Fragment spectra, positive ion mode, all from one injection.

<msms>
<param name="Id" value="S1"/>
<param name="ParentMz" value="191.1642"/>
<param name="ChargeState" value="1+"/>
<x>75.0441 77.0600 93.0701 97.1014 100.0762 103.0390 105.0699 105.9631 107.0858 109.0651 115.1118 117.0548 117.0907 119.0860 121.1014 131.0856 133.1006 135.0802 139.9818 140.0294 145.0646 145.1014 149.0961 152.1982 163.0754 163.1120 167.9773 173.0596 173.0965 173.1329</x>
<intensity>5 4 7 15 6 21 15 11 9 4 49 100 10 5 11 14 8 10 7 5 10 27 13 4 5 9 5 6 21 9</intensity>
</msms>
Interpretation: Tentative composition C10H23O3+. tR 415 s.

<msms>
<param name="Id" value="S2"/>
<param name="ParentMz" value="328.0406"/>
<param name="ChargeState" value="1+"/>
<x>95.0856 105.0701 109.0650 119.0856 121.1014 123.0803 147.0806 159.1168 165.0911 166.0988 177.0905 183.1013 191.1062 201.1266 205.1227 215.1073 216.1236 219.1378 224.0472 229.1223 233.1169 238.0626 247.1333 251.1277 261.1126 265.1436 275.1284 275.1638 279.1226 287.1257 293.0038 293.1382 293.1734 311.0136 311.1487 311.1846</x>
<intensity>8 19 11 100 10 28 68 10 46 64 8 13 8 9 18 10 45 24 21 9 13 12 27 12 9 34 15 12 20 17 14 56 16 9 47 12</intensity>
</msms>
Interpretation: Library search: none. Ranked ion formulas (unconfirmed): C14H15ClNO4S+ (score 0.15, explains 49%). Mass differences fit H2O + NH3 to 293.0038. By mass alone: 121.1014 C9H13+, 119.0856 C9H11+, 109.0650 C7H9O+, 105.0701 C8H9+, 95.0856 C7H11+. tR 416 s.

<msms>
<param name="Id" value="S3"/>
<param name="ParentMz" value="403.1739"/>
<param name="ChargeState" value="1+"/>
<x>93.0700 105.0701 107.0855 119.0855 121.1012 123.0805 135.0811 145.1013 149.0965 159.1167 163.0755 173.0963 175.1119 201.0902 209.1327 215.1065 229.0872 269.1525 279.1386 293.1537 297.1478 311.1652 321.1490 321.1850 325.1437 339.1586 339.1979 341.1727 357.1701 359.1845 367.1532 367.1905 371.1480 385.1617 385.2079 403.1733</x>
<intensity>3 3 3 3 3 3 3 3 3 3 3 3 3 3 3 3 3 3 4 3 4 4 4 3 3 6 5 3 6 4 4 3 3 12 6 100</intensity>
<ion>"C7H9+" "C8H9+" "C8H11+" "C9H11+" "C9H13+" "" "C9H11O+" "C11H13+" "C10H13O+" "C12H15+" "C10H11O2+" "C12H13O+" "C12H15O+" "C13H13O2+" "C16H17+ (C6H10O7 lost)" "C14H15O2+ (C8H12O5 lost)" "" "" "C19H19O2+ (C3H8O5 lost)" "C20H21O2+ (C2H6O5 lost)" "C19H21O3+ (C3H6O4 lost)" "C20H23O3+ (C2H4O4 lost)" "C21H21O3+ (CH6O4 lost)" "" "C20H21O4+ (C2H6O3 lost)" "C21H23O4+ (CH2O2 + H2O lost)" "" "" "C21H25O5+ (CH2O2 lost)" "C21H27O5+ (CO2 lost)" "C22H23O5+ (2 H2O lost)" "" "C21H23O6+ (CH4O lost)" "" "" "precursor"</ion>
</msms>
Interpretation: Tentative composition C22H27O7+. This ion alone may not settle the call. (p = 0.66). tR 417 s.

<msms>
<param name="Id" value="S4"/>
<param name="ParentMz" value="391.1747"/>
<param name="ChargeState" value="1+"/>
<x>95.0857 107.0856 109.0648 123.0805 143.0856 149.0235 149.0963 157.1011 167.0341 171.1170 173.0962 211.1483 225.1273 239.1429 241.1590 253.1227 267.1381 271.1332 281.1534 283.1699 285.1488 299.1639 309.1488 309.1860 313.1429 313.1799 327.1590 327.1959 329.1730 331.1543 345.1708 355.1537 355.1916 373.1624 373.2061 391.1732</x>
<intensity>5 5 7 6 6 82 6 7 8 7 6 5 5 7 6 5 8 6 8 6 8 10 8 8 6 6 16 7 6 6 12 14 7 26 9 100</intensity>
<ion>"C7H11+" "C8H11+" "C7H9O+" "" "C11H11+" "C8H5O3+" "C10H13O+" "C12H13+" "C8H7O4+" "C13H15+" "C12H13O+" "C16H19+ (C5H8O7 lost)" "C16H17O+ (C5H10O6 lost)" "C17H19O+ (C4H8O6 lost)" "C17H21O+ (C4H6O6 lost)" "C17H17O2+ (C4H10O5 lost)" "C18H19O2+ (C3H8O5 lost)" "C17H19O3+ (C4H8O4 lost)" "C19H21O2+ (C2H6O5 lost)" "C19H23O2+ (C2H4O5 lost)" "C18H21O3+ (C3H6O4 lost)" "C19H23O3+ (C2H4O4 lost)" "C20H21O3+ (CH6O4 lost)" "" "C19H21O4+ (C2H6O3 lost)" "C20H25O3+ (CH2O4 lost)" "C20H23O4+ (CH2O2 + H2O lost)" "" "" "C19H23O5+ (C2H4O2 lost)" "C20H25O5+ (CH2O2 lost)" "C21H23O5+ (2 H2O lost)" "" "" "" "precursor"</ion>
</msms>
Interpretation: Likely formula C21H26O7 ([M+H]+, ion C21H27O7+). (p = 0.80). tR 420 s.

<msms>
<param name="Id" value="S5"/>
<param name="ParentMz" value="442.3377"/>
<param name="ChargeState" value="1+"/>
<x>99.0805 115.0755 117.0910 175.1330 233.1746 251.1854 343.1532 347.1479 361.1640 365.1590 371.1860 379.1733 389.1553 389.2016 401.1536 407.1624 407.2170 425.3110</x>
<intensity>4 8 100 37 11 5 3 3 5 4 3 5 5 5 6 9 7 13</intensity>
<ion>"C6H11O+" "C6H11O2+" "C6H13O2+" "C9H19O3+" "C12H25O4+" "C12H27O5+ (C9H21NO3 lost)" "" "" "" "" "" "" "" "" "" "" "" "C21H45O8+ (NH3 lost)"</ion>
</msms>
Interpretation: Likely PPG (7), CC(O)COC(C)COC(C)COC(C)COC(C)COC(C)COC(C)CO (C21H44O8, [M+NH4]+). (p = 0.72). tR 420 s.
Chance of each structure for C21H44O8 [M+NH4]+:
  PPG (7), CC(O)COC(C)COC(C)COC(C)COC(C)COC(C)COC(C)CO (0.72)
  CC(O)COCC(C)OCC(C)OCC(C)OCC(C)OCC(C)OCC(C)O (0.04)
  something else (0.24)

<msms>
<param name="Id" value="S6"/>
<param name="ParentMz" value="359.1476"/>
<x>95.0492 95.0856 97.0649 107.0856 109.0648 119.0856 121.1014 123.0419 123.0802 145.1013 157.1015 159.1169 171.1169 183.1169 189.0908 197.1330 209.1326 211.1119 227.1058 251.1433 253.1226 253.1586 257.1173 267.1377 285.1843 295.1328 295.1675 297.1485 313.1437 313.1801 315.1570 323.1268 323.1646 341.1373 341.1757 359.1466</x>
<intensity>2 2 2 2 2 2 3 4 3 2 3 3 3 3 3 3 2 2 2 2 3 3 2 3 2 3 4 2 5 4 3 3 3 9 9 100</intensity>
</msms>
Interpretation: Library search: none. No formula scored well. Mass differences fit H2O to 341.1373, 2 H2O to 323.1268, CO2 to 315.1570, CH2O2 + H2O to 295.1328. By mass alone: 171.1169 C13H15+, 159.1169 C12H15+, 157.1015 C12H13+, 145.1013 C11H13+, 121.1014 C9H13+, 119.0856 C9H11+, 109.0648 C7H9O+, 107.0856 C8H11+, 97.0649 C6H9O+, 95.0856 C7H11+, 95.0492 C6H7O+. tR 421 s.

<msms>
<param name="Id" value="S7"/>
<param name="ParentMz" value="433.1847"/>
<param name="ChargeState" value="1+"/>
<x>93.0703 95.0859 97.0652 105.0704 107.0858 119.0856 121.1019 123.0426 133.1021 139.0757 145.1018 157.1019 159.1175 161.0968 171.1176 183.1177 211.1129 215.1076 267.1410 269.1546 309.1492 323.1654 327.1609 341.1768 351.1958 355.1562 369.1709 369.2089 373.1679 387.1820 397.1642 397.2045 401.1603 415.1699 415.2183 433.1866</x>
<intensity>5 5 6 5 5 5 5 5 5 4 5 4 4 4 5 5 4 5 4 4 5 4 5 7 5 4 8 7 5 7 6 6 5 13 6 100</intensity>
<ion>"C7H9+" "C7H11+" "C6H9O+" "C8H9+" "C8H11+" "C9H11+" "C9H13+" "" "C10H13+" "C8H11O2+" "C11H13+" "C12H13+" "C12H15+" "C11H13O+" "C13H15+" "C14H15+" "" "C14H15O2+" "" "C18H21O2+ (C5H8O6 lost)" "C20H21O3+ (C3H8O5 lost)" "C21H23O3+ (C2H6O5 lost)" "" "" "" "" "C22H25O5+ (CH2O2 + H2O lost)" "" "" "" "C23H25O6+ (2 H2O lost)" "" "C22H25O7+ (CH4O lost)" "" "" "precursor"</ion>
</msms>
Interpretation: Likely formula C23H28O8 ([M+H]+, ion C23H29O8+). (p = 0.73). tR 421 s.

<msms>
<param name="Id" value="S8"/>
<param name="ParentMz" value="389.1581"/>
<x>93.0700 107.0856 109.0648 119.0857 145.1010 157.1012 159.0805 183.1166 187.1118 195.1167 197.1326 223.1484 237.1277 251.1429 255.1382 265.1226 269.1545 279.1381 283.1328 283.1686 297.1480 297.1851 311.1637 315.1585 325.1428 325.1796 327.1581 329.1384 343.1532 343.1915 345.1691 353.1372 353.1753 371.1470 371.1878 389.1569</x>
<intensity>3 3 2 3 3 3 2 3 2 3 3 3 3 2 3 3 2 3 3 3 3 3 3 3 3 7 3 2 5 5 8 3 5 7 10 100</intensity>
<ion>"C7H9+" "C8H11+" "C7H9O+" "C9H11+" "C11H13+" "C12H13+" "C11H11O+" "C14H15+" "C13H15O+" "C15H15+ (C4H11NaO7 lost)" "C15H17+ (C4H9NaO7 lost)" "C17H19+ (C2H7NaO7 lost)" "C17H17O+ (C2H9NaO6 lost)" "C18H19O+ (CH7NaO6 lost)" "C17H19O2+ (C2H7NaO5 lost)" "C18H17O2+ (CH9NaO5 lost)" "C18H21O2+ (CH5NaO5 lost)" "" "C18H19O3+ (CH7NaO4 lost)" "" "C19H21O3+ (H5NaO4 lost)" "" "" "C19H23O4+ (H3NaO3 lost)" "" "" "C18H24NaO4+ (CH2O3 lost)" "C19H21O5+ (H5NaO2 lost)" "" "" "" "" "" "C19H24NaO6+ (H2O lost)" "" "precursor"</ion>
</msms>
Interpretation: Tentative composition C19H26NaO7+. This scan alone may not settle the call. (p = 0.70). tR 423 s.

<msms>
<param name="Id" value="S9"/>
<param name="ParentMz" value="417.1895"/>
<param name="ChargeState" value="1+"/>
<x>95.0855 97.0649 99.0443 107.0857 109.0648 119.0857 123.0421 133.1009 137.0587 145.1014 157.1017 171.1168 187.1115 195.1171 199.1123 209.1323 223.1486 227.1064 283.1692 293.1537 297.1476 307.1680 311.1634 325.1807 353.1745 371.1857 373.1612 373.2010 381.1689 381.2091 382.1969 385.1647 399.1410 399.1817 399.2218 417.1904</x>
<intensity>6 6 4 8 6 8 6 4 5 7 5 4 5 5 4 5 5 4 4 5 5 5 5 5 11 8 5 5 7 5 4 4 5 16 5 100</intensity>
<ion>"C7H11+" "C6H9O+" "C5H7O2+" "C8H11+" "C7H9O+" "C9H11+" "" "C10H13+" "" "C11H13+" "C12H13+" "C13H15+" "C13H15O+" "C15H15+" "C14H15O+" "C16H17+" "C17H19+ (C6H10O7 lost)" "C15H15O2+ (C8H14O5 lost)" "C19H23O2+ (C4H6O5 lost)" "C20H21O2+ (C3H8O5 lost)" "" "" "C20H23O3+ (C3H6O4 lost)" "C21H25O3+ (C2H4O4 lost)" "C22H25O4+ (CH2O2 + H2O lost)" "C22H27O5+ (CH2O2 lost)" "" "C22H29O5+ (CO2 lost)" "C23H25O5+ (2 H2O lost)" "" "" "C22H25O6+ (CH4O lost)" "" "C23H27O6+ (H2O lost)" "" "precursor"</ion>
</msms>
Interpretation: Tentative composition C23H29O7+. This scan alone may not settle the call. (p = 0.77). tR 423 s.

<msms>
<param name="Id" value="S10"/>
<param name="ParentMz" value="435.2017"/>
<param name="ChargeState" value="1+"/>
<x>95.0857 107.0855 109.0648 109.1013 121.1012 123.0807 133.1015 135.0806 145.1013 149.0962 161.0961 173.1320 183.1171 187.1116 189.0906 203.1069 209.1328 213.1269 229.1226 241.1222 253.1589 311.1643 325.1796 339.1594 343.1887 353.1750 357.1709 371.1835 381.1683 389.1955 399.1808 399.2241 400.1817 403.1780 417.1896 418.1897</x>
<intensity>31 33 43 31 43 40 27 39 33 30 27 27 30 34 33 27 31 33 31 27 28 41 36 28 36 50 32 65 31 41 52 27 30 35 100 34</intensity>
<ion>"C7H11+" "C8H11+" "C7H9O+" "C8H13+" "C9H13+" "" "C10H13+" "C9H11O+" "C11H13+" "C10H13O+" "C11H13O+" "C13H17+" "C14H15+" "C13H15O+" "C12H13O2+" "C13H15O2+" "C16H17+" "C15H17O+" "C15H17O2+" "C16H17O2+ (C7H14O6 lost)" "C18H21O+ (C5H10O7 lost)" "C20H23O3+ (C3H8O5 lost)" "C21H25O3+ (C2H6O5 lost)" "C21H23O4+ (C2H8O4 lost)" "" "C22H25O4+ (CH6O4 lost)" "C21H25O5+ (C2H6O3 lost)" "" "" "C22H29O6+ (CH2O2 lost)" "C23H27O6+ (2 H2O lost)" "" "" "" "C23H29O7+ (H2O lost)" ""</ion>
</msms>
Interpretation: Likely formula C23H30O8 ([M+H]+, ion C23H31O8+). (p = 0.83). tR 427 s.

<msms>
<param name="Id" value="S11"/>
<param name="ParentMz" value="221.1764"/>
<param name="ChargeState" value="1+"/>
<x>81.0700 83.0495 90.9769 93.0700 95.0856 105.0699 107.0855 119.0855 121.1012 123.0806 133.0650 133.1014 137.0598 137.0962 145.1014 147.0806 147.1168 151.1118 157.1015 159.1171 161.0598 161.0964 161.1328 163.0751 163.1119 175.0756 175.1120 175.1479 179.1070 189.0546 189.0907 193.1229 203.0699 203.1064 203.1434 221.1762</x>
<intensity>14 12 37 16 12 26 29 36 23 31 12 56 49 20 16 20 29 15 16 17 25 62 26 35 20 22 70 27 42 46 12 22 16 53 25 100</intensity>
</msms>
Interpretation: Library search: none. No formula scored well. By mass alone: 163.1119 C11H15O+, 161.1328 C12H17+, 151.1118 C10H15O+, 147.1168 C11H15+. tR 429 s.

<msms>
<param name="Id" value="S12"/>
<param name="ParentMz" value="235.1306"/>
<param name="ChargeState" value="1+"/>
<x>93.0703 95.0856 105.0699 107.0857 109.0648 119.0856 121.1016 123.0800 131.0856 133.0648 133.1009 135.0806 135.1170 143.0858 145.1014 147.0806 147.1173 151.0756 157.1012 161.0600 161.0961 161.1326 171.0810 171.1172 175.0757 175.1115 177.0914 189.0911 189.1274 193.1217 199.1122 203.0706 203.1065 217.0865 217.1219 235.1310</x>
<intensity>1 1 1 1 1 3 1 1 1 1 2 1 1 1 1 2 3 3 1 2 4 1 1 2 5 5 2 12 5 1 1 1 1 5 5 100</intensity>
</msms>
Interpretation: Likely formula C12H20O3 ([M+Na]+, ion C12H20NaO3+). tR 430 s.

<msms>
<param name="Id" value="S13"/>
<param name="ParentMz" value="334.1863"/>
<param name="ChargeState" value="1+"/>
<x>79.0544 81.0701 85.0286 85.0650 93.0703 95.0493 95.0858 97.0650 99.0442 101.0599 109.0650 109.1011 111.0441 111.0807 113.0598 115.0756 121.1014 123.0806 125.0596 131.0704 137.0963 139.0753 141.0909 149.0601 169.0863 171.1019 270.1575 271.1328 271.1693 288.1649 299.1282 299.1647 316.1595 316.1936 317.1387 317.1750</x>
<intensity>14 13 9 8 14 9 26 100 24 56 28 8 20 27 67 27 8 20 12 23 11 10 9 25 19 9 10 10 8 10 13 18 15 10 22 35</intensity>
<ion>"C6H7+" "C6H9+" "C4H5O2+" "C5H9O+" "C7H9+" "C6H7O+" "C7H11+" "C6H9O+" "C5H7O2+" "C5H9O2+" "C7H9O+" "C8H13+" "C6H7O2+" "C7H11O+" "C6H9O2+" "C6H11O2+" "C9H13+" "" "C7H9O2+" "C6H11O3+" "C9H13O+ (C6H15NO6 lost)" "C8H11O2+ (C7H17NO5 lost)" "C8H13O2+ (C7H15NO5 lost)" "C9H9O2+ (C6H19NO5 lost)" "C9H13O3+ (C6H15NO4 lost)" "C9H15O3+ (C6H13NO4 lost)" "" "" "" "" "" "" "" "" "" ""</ion>
</msms>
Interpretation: Tentative composition C15H28NO7+. (p = 0.64). tR 432 s.

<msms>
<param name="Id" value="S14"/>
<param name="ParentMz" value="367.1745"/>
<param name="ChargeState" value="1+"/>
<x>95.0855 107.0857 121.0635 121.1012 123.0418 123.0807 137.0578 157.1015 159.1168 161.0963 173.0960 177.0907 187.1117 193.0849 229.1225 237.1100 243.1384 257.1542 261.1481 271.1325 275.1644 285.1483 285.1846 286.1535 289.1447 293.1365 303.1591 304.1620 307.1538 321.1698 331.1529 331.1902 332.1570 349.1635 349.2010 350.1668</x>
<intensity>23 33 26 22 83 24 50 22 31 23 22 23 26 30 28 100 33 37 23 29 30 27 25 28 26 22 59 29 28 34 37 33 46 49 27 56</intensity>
<ion>"C7H11+" "C8H11+" "" "C9H13+" "" "" "" "C12H13+" "C12H15+" "C11H13O+" "C12H13O+ (C7H14O6 lost)" "C11H13O2+ (C8H14O5 lost)" "C13H15O+ (C6H12O6 lost)" "" "C15H17O2+ (C4H10O5 lost)" "" "C16H19O2+ (C3H8O5 lost)" "C17H21O2+ (C2H6O5 lost)" "C16H21O3+ (C3H6O4 lost)" "C17H19O3+ (C2H8O4 lost)" "C17H23O3+ (C2H4O4 lost)" "C18H21O3+ (CH6O4 lost)" "" "" "" "" "C18H23O4+ (CH2O2 + H2O lost)" "" "C17H23O5+ (C2H4O2 lost)" "C18H25O5+ (CH2O2 lost)" "" "" "" "" "" ""</ion>
</msms>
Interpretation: Tentative composition C19H27O7+. (p = 0.75). tR 434 s.

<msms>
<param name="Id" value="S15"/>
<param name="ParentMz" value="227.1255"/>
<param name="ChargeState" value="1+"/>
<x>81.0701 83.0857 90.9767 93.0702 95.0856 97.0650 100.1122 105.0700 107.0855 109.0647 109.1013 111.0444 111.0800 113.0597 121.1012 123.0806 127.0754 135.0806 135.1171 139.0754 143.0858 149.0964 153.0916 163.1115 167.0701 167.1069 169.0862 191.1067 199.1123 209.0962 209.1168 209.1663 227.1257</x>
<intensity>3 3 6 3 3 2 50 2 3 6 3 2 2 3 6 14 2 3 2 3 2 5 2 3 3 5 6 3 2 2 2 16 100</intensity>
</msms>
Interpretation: Tentative composition C10H20NaO4+. This spectrum alone may not be enough to confirm it. tR 437 s.

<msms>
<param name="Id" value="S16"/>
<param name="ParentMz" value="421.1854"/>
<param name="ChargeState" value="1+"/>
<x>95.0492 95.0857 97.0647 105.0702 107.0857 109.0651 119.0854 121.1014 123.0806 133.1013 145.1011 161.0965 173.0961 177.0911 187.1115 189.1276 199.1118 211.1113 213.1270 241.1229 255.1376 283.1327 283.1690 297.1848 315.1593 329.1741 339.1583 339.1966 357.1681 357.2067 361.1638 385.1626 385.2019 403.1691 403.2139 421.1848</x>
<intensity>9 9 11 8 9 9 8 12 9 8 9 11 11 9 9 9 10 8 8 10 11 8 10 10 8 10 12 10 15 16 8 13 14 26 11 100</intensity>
<ion>"C6H7O+" "C7H11+" "C6H9O+" "C8H9+" "C8H11+" "C7H9O+" "C9H11+" "C9H13+" "" "C10H13+" "C11H13+" "C11H13O+" "C12H13O+" "C11H13O2+" "C13H15O+" "C13H17O+" "C14H15O+" "C15H15O+" "C15H17O+" "C16H17O2+ (C6H12O6 lost)" "C17H19O2+ (C5H10O6 lost)" "C18H19O3+ (C4H10O5 lost)" "C19H23O2+ (C3H6O6 lost)" "C20H25O2+ (C2H4O6 lost)" "C19H23O4+ (C3H6O4 lost)" "C20H25O4+ (C2H4O4 lost)" "C21H23O4+ (CH6O4 lost)" "" "" "" "C20H25O6+ (C2H4O2 lost)" "" "" "" "" "precursor"</ion>
</msms>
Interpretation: Tentative composition C22H29O8+. (p = 0.82). tR 438 s.
Chance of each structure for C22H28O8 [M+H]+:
  Castaneiolide, CCCCCC1CC2=C(C(=O)OC2=O)C(O)C(O)(CCCC)CC2=C1C(=O)OC2=O (0.15)
  something else (0.85)

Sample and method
Source given for the study: environmental samples
MS platform: Q Exactive
Extract: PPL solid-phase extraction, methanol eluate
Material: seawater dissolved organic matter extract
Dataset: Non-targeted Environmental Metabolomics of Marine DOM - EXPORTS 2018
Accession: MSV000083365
